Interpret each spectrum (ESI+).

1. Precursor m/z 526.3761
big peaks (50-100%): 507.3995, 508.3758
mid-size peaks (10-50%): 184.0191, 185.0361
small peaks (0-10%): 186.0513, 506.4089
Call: Ion formula probably C26H55NO7P+. What was isolated is the M+2 isotope of that ion. Retention 544 s.

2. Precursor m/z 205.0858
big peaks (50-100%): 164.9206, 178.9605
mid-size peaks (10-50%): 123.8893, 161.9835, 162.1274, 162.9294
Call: Reads as inorganic or metal-containing ion. Retention 614 s.

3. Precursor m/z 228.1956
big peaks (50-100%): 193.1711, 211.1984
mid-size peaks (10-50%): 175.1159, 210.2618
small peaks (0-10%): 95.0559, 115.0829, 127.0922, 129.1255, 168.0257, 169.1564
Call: Ion formula probably C13H26NO2+. Some main peaks are unassigned, so the spectrum may be mixed. Retention 622 s.

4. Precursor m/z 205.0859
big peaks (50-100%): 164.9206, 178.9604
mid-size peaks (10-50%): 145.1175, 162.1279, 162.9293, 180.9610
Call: Reads as inorganic or metal-containing ion. Retention 652 s.

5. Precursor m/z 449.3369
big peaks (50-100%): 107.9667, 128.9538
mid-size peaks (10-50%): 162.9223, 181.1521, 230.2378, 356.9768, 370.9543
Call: Ion formula probably C26H45N2O4+. A better scan would help confirm this. Some main peaks are unassigned, so the spectrum may be mixed. Retention 658 s.

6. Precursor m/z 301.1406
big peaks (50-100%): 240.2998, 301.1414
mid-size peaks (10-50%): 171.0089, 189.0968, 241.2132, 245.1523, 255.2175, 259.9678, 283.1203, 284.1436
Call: Ion formula probably C16H22NaO4+. A better scan would help confirm this. Some main peaks are unassigned, so the spectrum may be mixed. Retention 674 s.

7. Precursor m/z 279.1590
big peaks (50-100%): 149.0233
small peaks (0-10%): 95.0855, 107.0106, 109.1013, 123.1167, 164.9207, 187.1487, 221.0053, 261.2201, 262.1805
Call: Tentatively Dibutyl phthalate, CCCCOC(=O)c1ccccc1C(=O)OCCCC or a related isomer (C16H22O4, [M+H]+). Class: Benzene and substituted derivatives. Retention 522 s.
Structure candidates for C16H22O4 [M+H]+, most likely first: Dibutyl phthalate, CCCCOC(=O)c1ccccc1C(=O)OCCCC 0.51 | Diisobutyl phthalate, CC(C)COC(=O)c1ccccc1C(=O)OCC(C)C 0.07 | MEHP, CCCCC(CC)COC(=O)c1ccccc1C(=O)O 0.05 | none of these 0.37

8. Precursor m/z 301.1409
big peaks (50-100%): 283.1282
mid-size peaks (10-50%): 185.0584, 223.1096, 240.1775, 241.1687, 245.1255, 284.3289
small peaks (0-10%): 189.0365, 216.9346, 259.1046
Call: Composition C16H22NaO4+; not identified further. This ion alone may not settle the call. Retention 634 s.

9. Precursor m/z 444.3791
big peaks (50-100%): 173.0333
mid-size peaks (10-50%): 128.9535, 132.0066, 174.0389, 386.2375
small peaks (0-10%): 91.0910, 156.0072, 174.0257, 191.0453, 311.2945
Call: Reads as siloxane background ion. A better scan would help confirm this. Retention 612 s.

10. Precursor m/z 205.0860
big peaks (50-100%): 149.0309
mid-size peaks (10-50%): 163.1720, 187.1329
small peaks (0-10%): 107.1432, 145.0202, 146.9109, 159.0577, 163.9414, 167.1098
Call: Ion formula probably C12H13O3+. A better scan would help confirm this. Some main peaks are unassigned, so the spectrum may be mixed. Retention 529 s.

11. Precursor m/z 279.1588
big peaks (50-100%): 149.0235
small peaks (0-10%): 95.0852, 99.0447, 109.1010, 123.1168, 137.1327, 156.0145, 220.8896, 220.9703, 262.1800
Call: Fragments: 149.0235 C8H5O3+, 95.0852 C7H11+. Tentatively Dibutyl phthalate, CCCCOC(=O)c1ccccc1C(=O)OCCCC or a related isomer (C16H22O4, [M+H]+). Retention 533 s.
Structure candidates for C16H22O4 [M+H]+, most likely first: Dibutyl phthalate, CCCCOC(=O)c1ccccc1C(=O)OCCCC 0.51 | Diisobutyl phthalate, CC(C)COC(=O)c1ccccc1C(=O)OCC(C)C 0.07 | MEHP, CCCCC(CC)COC(=O)c1ccccc1C(=O)O 0.05 | none of these 0.37

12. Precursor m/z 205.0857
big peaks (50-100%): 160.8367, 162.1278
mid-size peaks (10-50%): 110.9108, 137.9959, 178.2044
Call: Ion formula probably C12H13O3+. A better scan would help confirm this. Retention 541 s.

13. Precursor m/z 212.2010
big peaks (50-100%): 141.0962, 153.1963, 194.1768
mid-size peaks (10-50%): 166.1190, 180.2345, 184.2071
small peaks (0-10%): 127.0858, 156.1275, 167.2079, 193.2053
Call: Neutral losses: CO to 184.2071. Ion formula probably C13H26NO+. A better scan would help confirm this. Some main peaks are unassigned, so the spectrum may be mixed. Retention 629 s.

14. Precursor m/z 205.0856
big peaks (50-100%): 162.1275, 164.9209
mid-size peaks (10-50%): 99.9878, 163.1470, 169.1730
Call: Reads as inorganic or metal-containing ion. A better scan would help confirm this. Retention 554 s.

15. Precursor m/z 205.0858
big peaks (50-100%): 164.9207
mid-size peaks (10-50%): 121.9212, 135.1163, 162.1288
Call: Ion formula probably C12H13O3+. A better scan would help confirm this. Retention 564 s.

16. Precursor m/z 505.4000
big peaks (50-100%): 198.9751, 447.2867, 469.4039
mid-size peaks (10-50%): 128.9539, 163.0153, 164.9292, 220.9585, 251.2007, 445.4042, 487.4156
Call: No confident formula. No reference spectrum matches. Retention 518 s.

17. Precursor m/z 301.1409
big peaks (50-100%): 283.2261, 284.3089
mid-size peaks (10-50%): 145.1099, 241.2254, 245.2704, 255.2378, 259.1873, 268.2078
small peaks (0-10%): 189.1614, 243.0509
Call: Ion formula probably C16H22NaO4+. A better scan would help confirm this. Some main peaks are unassigned, so the spectrum may be mixed. Retention 532 s.

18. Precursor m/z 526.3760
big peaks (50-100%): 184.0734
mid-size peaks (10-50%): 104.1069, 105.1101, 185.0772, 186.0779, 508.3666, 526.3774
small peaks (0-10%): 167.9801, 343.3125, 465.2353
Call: Neutral losses: H2O to 508.3666. Composition C26H55NO7P+; not identified further. What was isolated is the M+2 isotope of that ion. Retention 552 s.

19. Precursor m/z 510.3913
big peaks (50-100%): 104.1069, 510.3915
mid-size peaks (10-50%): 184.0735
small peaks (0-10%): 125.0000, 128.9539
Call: Main product ions: 184.0735 C5H15NO4P+, 104.1069 C5H14NO+. Probably LPC O-18:0, C26H56NO6P, as [M+H]+. Retention 601 s.

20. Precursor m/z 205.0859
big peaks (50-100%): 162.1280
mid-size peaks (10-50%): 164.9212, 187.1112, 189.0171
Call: Ion formula probably C12H13O3+. A better scan would help confirm this. Retention 667 s.

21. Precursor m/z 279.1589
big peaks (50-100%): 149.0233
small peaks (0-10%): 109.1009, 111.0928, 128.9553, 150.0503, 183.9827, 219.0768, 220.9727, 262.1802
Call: Likely formula C16H22O4 ([M+H]+, ion C16H23O4+). Retention 593 s.
Structure candidates for C16H22O4 [M+H]+, most likely first: Dibutyl phthalate, CCCCOC(=O)c1ccccc1C(=O)OCCCC 0.30 | Diisobutyl phthalate, CC(C)COC(=O)c1ccccc1C(=O)OCC(C)C 0.11 | MEHP, CCCCC(CC)COC(=O)c1ccccc1C(=O)O 0.07 | Octyl hydrogen phthalate, CCCCCCCCOC(=O)c1ccccc1C(=O)O 0.05 | none of these 0.47

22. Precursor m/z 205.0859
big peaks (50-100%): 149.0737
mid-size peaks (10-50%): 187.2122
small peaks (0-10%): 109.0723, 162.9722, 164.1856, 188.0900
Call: Ion formula probably C12H13O3+. A better scan would help confirm this. Some main peaks are unassigned, so the spectrum may be mixed. Retention 639 s.

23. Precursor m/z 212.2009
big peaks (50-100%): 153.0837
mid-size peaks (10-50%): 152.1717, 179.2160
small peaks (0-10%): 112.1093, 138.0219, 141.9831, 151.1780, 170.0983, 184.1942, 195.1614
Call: Ion formula probably C13H26NO+. Some main peaks are unassigned, so the spectrum may be mixed. Retention 656 s.

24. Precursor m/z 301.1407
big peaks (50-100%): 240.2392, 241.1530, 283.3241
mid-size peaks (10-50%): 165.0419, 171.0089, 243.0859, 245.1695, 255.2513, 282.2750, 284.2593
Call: Ion formula probably C16H22NaO4+. A better scan would help confirm this. Some main peaks are unassigned, so the spectrum may be mixed. Retention 608 s.

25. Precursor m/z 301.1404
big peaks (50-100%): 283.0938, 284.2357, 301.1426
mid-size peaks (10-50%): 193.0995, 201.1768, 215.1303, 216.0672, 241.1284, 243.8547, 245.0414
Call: Composition C16H22NaO4+; not identified further. This ion alone may not settle the call. Some main peaks are unassigned, so the spectrum may be mixed. Retention 586 s.

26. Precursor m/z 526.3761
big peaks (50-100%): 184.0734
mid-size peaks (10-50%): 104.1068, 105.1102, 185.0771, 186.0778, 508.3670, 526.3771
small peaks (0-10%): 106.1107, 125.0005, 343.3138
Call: Neutral losses: H2O to 508.3670. Composition C26H55NO7P+; not identified further. Class: Glycerophospholipids. What was isolated is the M+2 isotope of that ion. Retention 542 s.

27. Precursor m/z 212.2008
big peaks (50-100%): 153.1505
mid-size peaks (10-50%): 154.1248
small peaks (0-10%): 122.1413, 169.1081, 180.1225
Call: Ion formula probably C13H26NO+. Retention 603 s.

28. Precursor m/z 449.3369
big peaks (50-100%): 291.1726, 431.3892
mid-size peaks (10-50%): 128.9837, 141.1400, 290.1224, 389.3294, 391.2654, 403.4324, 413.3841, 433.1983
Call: Ion formula probably C26H45N2O4+. A better scan would help confirm this. Some main peaks are unassigned, so the spectrum may be mixed. Retention 659 s.

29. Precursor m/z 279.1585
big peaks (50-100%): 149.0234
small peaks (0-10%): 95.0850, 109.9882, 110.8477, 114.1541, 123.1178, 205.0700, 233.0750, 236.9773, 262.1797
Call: Likely formula C16H22O4 ([M+H]+, ion C16H23O4+). A better scan would help confirm this. Retention 582 s.
Structure candidates for C16H22O4 [M+H]+, most likely first: Dibutyl phthalate, CCCCOC(=O)c1ccccc1C(=O)OCCCC 0.29 | Diisobutyl phthalate, CC(C)COC(=O)c1ccccc1C(=O)OCC(C)C 0.05 | Octyl hydrogen phthalate, CCCCCCCCOC(=O)c1ccccc1C(=O)O 0.04 | none of these 0.62

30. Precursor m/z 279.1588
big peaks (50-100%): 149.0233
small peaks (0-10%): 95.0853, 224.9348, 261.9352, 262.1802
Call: Likely formula C16H22O4 ([M+H]+, ion C16H23O4+). Class: Benzene and substituted derivatives. Retention 657 s.
Structure candidates for C16H22O4 [M+H]+, most likely first: Dibutyl phthalate, CCCCOC(=O)c1ccccc1C(=O)OCCCC 0.30 | Diisobutyl phthalate, CC(C)COC(=O)c1ccccc1C(=O)OCC(C)C 0.10 | Octyl hydrogen phthalate, CCCCCCCCOC(=O)c1ccccc1C(=O)O 0.06 | Butyl isobutyl phthalate, CCCCOC(=O)c1ccccc1C(=O)OCC(C)C 0.03 | none of these 0.51

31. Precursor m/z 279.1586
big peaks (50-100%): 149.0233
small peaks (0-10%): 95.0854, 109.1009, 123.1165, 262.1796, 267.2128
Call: Tentatively Dibutyl phthalate, CCCCOC(=O)c1ccccc1C(=O)OCCCC or a related isomer (C16H22O4, [M+H]+). Retention 556 s.
Structure candidates for C16H22O4 [M+H]+, most likely first: Dibutyl phthalate, CCCCOC(=O)c1ccccc1C(=O)OCCCC 0.52 | Diisobutyl phthalate, CC(C)COC(=O)c1ccccc1C(=O)OCC(C)C 0.07 | MEHP, CCCCC(CC)COC(=O)c1ccccc1C(=O)O 0.05 | none of these 0.36

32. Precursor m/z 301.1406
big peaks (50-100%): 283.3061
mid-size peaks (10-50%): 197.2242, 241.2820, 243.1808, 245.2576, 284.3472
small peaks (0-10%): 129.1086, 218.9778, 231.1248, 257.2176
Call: Composition C16H22NaO4+; not identified further. This ion alone may not settle the call. Some main peaks are unassigned, so the spectrum may be mixed. Retention 572 s.

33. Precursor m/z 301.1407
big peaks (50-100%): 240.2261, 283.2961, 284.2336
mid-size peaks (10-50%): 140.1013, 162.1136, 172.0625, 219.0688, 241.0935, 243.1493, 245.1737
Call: Ion formula probably C16H22NaO4+. A better scan would help confirm this. Some main peaks are unassigned, so the spectrum may be mixed. Retention 647 s.

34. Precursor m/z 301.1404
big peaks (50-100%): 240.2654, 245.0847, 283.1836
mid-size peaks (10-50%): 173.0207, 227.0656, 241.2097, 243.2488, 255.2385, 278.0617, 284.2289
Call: Composition C16H22NaO4+; not identified further. This ion alone may not settle the call. Some main peaks are unassigned, so the spectrum may be mixed. Retention 560 s.

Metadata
Organism or sample type: Homo sapiens
Mass spectrometer: LTQ Velos ETD
Study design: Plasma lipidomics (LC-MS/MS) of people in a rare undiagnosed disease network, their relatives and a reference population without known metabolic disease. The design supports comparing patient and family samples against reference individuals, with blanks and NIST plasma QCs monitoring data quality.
Material: blood plasma
Method: LC-MS/MS lipidomics positive mode
Clinical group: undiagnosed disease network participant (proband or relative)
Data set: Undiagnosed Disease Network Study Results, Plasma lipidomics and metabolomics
